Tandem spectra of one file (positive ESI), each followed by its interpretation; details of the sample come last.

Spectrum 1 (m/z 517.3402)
major: 347.174 [C20H28O3P+ loss of C11H22O]. moderate: 291.112 [C16H20O3P+], 385.226, 403.237 [C24H36O3P+ loss of C7H14O], 405.215 [C23H34O4P+ loss of C8H16], 441.288. minor: 151.111 [C10H15O+], 199.051 [C9H12O3P+], 235.050, 255.113 [C13H20O3P+], 329.164, 387.205 [C23H32O3P+ loss of C8H18O], 443.268, 461.277 [C27H42O4P+ loss of C4H8].
Annotation: Best ion formula, uncertain: C31H50O4P+. (p = 0.55). Elutes at 27.0 min.

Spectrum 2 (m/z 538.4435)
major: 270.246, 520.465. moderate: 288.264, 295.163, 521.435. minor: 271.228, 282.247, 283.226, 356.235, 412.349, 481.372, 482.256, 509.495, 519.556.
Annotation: Best ion formula, uncertain: C32H60NO5+. A better scan would help confirm this. Elutes at 27.1 min.

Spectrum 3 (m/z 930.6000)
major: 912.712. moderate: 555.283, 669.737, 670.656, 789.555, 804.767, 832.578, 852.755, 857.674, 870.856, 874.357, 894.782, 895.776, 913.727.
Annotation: Best ion formula, uncertain: C49H89NO13P+. Much of the strong signal is not assigned to this ion. Elutes at 27.1 min.

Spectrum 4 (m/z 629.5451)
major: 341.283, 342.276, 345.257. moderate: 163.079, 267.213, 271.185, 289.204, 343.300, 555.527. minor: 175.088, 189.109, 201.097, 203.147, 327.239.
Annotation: Best ion formula, uncertain: C41H73O4+. Elutes at 27.2 min.

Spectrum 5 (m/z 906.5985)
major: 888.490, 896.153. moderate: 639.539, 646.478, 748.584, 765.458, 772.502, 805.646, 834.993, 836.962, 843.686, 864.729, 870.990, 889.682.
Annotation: Best ion formula, uncertain: C47H89NO13P+. Another ion of the same compound would help confirm this. Much of the strong signal is not assigned to this ion. Elutes at 27.2 min.

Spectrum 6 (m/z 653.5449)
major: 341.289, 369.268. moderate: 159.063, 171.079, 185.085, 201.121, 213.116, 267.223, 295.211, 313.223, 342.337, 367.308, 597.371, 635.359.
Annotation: Composition C43H73O4+; not identified further. A better scan would help confirm this. Much of the strong signal is not assigned to this ion. Elutes at 27.2 min.

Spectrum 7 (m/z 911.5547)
major: 282.973, 651.555. moderate: 629.567 [C38H77O6+]. minor: 264.995, 627.362, 649.563, 650.561, 652.173, 669.596 [C41H81O6+].
Annotation: Likely the lipid PI 38:3 (C47H85O13P, [M+Na]+). A better scan would help confirm this. (p = 0.72). Elutes at 27.3 min.

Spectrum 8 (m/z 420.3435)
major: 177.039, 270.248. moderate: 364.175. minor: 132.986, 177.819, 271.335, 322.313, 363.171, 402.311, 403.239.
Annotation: Best ion formula, uncertain: C26H46NO3+. A better scan would help confirm this. Much of the strong signal is not assigned to this ion. Elutes at 27.4 min.

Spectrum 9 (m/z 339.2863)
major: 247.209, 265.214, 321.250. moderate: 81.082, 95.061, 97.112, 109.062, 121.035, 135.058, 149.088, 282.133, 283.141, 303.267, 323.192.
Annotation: Best ion formula, uncertain: C21H39O3+. Much of the strong signal is not assigned to this ion. Elutes at 27.4 min.

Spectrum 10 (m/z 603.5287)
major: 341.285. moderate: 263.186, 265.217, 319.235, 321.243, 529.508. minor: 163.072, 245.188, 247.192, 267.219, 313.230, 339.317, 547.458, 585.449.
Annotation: Composition C39H71O4+; not identified further. A better scan would help confirm this. Elutes at 27.4 min.

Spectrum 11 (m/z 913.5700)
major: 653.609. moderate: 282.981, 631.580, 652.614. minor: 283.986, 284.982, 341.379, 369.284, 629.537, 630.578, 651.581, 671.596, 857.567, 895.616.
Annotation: Tentatively the lipid PI 40:5 (C49H85O13P, [M+H]+). A better scan would help confirm this. (p = 0.66). Elutes at 27.5 min.

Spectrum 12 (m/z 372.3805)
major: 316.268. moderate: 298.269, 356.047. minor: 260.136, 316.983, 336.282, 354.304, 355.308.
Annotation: Composition C23H50NO2+; not identified further. A better scan would help confirm this. Much of the strong signal is not assigned to this ion. Elutes at 27.7 min.

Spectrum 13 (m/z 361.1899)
major: 249.066 [C13H14O3P+ loss of C8H16], 305.128 [C17H22O3P+ loss of C4H8], 361.189 [precursor].
Annotation: Best ion formula, uncertain: C21H30O3P+. Likely class: Benzene and substituted derivatives. (p = 0.63). Elutes at 27.8 min.
Possible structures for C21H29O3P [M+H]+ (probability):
- CC(C)(C)c1ccc(OP(C)(=O)Oc2ccc(C(C)(C)C)cc2)cc1: 0.19
- CC(C)(C)c1ccccc1OP(C)(=O)Oc1ccccc1C(C)(C)C (in silico): 0.03
- none of these: 0.78

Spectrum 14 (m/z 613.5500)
major: 91.054 [C7H7+], 93.069 [C7H9+], 95.085 [C7H11+], 97.101 [C7H13+], 105.069 [C8H9+], 109.100 [C8H13+], 119.085 [C9H11+], 121.100 [C9H13+], 133.100 [C10H13+], 203.178 [C15H23+], 269.225 [C20H29+], 287.235 [C20H31O+], 327.286 [C20H39O3+], 501.234.
Annotation: Best ion formula, uncertain: C41H73O3+. (p = 0.68). Elutes at 27.8 min.
Possible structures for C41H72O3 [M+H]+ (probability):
- CCCCCC=CCC=CCC=CCC=CCCCC(=O)OC(=O)CCCCCCCCCCCCCCCCCCCC (in silico): 0.09
- CCCCCC=CCC=CCC=CCC=CCCCC(=O)OCC(=O)CCCCCCCCCCCCCCCCCCC (in silico): 0.03
- CCCCCC=CCC=CCC=CCC=CCCCC(=O)OCCCCCCCCCCCCCCCCCCCCC=O (in silico): 0.03
- none of these: 0.85

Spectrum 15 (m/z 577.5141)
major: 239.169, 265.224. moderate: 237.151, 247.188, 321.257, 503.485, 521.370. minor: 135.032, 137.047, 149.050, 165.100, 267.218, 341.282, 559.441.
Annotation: Composition C37H69O4+; not identified further. A better scan would help confirm this. Elutes at 27.9 min.

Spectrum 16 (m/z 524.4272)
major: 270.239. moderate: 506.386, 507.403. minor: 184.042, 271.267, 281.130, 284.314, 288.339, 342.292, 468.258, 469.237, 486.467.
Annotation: Best ion formula, uncertain: C31H58NO5+. A better scan would help confirm this. Much of the strong signal is not assigned to this ion. Elutes at 28.0 min.

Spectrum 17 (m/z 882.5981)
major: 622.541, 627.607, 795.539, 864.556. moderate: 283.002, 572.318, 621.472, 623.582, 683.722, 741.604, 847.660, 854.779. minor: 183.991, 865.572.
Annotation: Best ion formula, uncertain: C45H89NO13P+. Another ion of the same compound would help confirm this. Elutes at 28.1 min.

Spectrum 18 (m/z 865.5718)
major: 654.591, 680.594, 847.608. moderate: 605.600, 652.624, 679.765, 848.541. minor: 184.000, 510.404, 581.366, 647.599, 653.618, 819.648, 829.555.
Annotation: Composition C45H86O13P+; not identified further. Another ion of the same compound would help confirm this. Elutes at 28.1 min.

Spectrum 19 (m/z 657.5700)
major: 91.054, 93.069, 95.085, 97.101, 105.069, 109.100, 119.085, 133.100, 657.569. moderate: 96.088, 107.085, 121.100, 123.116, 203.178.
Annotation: Small ions: 133.100 C10H13+, 123.116 C9H15+, 121.100 C9H13+, 119.085 C9H11+, 109.100 C8H13+, 107.085 C8H11+, 105.069 C8H9+, 97.101 C7H13+, 95.085 C7H11+, 93.069 C7H9+, 91.054 C7H7+. Often a marker: 91.054 (benzyl or tropylium); isomers are possible. Tentative formulas, best first: C38H77N2O6+ (score 0.28, explains 96%). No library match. Elutes at 28.1 min.

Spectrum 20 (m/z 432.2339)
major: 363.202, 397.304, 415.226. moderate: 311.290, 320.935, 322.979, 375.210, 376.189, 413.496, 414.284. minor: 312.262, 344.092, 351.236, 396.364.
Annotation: Best ion formula, uncertain: C24H34NO6+. A better scan would help confirm this. Much of the strong signal is not assigned to this ion. Elutes at 28.1 min.

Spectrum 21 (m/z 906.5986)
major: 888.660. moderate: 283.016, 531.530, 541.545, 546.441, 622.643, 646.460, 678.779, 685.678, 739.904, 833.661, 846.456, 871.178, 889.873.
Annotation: Best ion formula, uncertain: C47H89NO13P+. Another ion of the same compound would help confirm this. Elutes at 28.2 min.

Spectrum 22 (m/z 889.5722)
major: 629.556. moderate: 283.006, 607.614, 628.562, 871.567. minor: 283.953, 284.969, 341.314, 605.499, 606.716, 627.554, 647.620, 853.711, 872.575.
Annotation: Best ion formula, uncertain: C47H86O13P+. A better scan would help confirm this. Elutes at 28.2 min.

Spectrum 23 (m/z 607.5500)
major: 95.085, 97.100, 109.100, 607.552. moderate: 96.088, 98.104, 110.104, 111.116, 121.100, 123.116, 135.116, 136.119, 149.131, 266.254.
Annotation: Small ions: 149.131 C11H17+, 135.116 C10H15+, 123.116 C9H15+, 121.100 C9H13+, 111.116 C8H15+, 109.100 C8H13+, 97.100 C7H13+, 95.085 C7H11+. No formula scored well. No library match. Elutes at 28.3 min.

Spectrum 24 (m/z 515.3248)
major: 347.138 [C19H24O4P+ loss of C12H24], 403.200 [C23H32O4P+ loss of C8H16]. moderate: 361.154 [C20H26O4P+ loss of C11H22], 417.216 [C24H34O4P+ loss of C7H14], 459.262 [C27H40O4P+ loss of C4H8]. minor: 149.095, 253.097, 270.277, 291.076 [C15H16O4P+], 305.092, 309.159, 385.189, 515.325 [precursor].
Annotation: Ion C31H48O4P+, likely [M+H]+ of C31H47O4P; structure open. (p = 0.84). Elutes at 28.3 min.

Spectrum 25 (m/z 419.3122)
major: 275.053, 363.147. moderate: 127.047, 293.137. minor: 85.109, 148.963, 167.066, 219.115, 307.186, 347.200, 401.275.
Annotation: Composition C26H43O4+; not identified further. A better scan would help confirm this. Much of the strong signal is not assigned to this ion. Elutes at 28.4 min.

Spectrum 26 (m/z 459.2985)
major: 347.174 [C20H28O3P+ loss of C8H16]. moderate: 291.112 [C16H20O3P+ loss of C12H24], 403.203, 459.300 [precursor]. minor: 235.049, 361.154, 417.212.
Annotation: Ion C28H44O3P+, likely [M+H]+ of C28H43O3P; structure open. (p = 0.80). Elutes at 28.4 min.
Possible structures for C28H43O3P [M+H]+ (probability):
- bis(2,4-ditert-butylphenyl) hydrogen phosphite, CC(C)(C)c1ccc(OP(O)Oc2ccc(C(C)(C)C)cc2C(C)(C)C)c(C(C)(C)C)c1: 0.24
- CC(C)(C)CC(C)(C)c1ccc(OP(O)Oc2ccc(C(C)(C)CC(C)(C)C)cc2)cc1: 0.05
- bis(3,4-ditert-butylphenyl) hydrogen phosphite, CC(C)(C)c1ccc(OP(O)Oc2ccc(C(C)(C)C)c(C(C)(C)C)c2)cc1C(C)(C)C: 0.05
- bis(4-tert-butylphenyl) 2-ethylhexyl phosphite, CCCCC(CC)COP(Oc1ccc(C(C)(C)C)cc1)Oc1ccc(C(C)(C)C)cc1: 0.04
- bis(2,6-ditert-butylphenyl) hydrogen phosphite, CC(C)(C)c1cccc(C(C)(C)C)c1OP(O)Oc1c(C(C)(C)C)cccc1C(C)(C)C: 0.04
- none of these: 0.58

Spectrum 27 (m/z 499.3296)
major: 387.205 [C23H32O3P+ loss of C8H16], 443.267 [C27H40O3P+ loss of C4H8]. moderate: 331.143 [C19H24O3P+ loss of C12H24]. minor: 399.180, 463.291.
Annotation: Best ion formula, uncertain: C31H48O3P+. Likely class: Benzene and substituted derivatives. (p = 0.59). Elutes at 28.4 min.

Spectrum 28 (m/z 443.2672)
major: 331.143 [C19H24O3P+ loss of C8H16], 387.205 [C23H32O3P+ loss of C4H8], 443.267 [precursor]. minor: 107.048, 275.081 [C15H16O3P+ loss of C12H24].
Annotation: Best ion formula, uncertain: C27H40O3P+. Likely class: Benzene and substituted derivatives. (p = 0.55). Elutes at 28.5 min.

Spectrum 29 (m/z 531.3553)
major: 347.174 [C20H28O3P+ loss of C12H24O]. moderate: 291.112 [C16H20O3P+], 403.236 [C24H36O3P+ loss of C8H16O], 419.231 [C24H36O4P+ loss of C8H16], 441.288. minor: 151.110, 197.071, 213.066 [C10H14O3P+], 215.081, 269.128 [C14H22O3P+], 385.226, 401.220, 457.283, 475.294 [C28H44O4P+ loss of C4H8].
Annotation: Ion C32H52O4P+, likely [M+H]+ of C32H51O4P; structure open. (p = 0.74). Elutes at 28.5 min.
Possible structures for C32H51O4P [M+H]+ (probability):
- CC(C)(C)c1ccc(OP(OCCCCO)Oc2ccc(C(C)(C)C)cc2C(C)(C)C)c(C(C)(C)C)c1 (in silico): 0.15
- none of these: 0.85

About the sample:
Source: Homo sapiens
MS platform: LTQ Orbitrap Velos
Preparation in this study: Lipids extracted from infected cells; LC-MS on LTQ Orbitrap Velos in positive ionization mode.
This injection: method: lipidomics, positive ionization, LTQ Orbitrap Velos; time: 36 h post-infection; treatment: icSARS-CoV delta ORF6 mutant infection; dose: MOI 5; strain: 2B4; material: cells
Data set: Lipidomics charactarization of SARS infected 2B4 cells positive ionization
Tags: proteomics
